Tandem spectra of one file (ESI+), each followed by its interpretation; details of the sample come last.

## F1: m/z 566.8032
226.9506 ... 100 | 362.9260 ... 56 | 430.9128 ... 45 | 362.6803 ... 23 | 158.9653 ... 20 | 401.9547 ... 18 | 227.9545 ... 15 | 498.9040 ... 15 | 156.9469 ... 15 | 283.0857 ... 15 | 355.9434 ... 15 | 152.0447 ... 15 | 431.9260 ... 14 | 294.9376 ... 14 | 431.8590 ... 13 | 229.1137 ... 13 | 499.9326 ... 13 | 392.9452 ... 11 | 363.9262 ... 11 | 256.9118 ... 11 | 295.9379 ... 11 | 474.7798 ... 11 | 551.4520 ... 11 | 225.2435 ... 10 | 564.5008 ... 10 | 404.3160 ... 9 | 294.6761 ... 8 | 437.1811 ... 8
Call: Reads as inorganic or metal-containing ion. Eluted at 607 s.

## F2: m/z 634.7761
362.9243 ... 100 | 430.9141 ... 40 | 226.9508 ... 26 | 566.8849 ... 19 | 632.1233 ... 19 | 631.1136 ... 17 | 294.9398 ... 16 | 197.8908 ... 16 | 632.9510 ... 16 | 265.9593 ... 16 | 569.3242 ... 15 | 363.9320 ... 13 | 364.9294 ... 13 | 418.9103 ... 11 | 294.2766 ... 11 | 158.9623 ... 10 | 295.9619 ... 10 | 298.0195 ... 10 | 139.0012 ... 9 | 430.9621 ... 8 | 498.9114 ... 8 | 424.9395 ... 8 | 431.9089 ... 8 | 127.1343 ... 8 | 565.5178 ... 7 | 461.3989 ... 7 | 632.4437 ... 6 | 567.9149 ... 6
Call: Reads as inorganic or metal-containing ion. Eluted at 607 s.

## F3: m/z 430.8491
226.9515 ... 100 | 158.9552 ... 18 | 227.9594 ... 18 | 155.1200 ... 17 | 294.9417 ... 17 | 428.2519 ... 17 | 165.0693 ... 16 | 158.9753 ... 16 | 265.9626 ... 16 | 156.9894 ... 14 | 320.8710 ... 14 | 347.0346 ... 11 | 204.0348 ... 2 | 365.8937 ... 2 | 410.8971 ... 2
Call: Reads as inorganic or metal-containing ion. Eluted at 601 s.

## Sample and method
Organism: Homo sapiens
Mass spectrometer: maXis
Clinical group: healthy
Extract: ethanol-water (1:1)
Material: skin swab
Method: electrospray ionization (positive), C18 reverse phase, maXis Impact
Title: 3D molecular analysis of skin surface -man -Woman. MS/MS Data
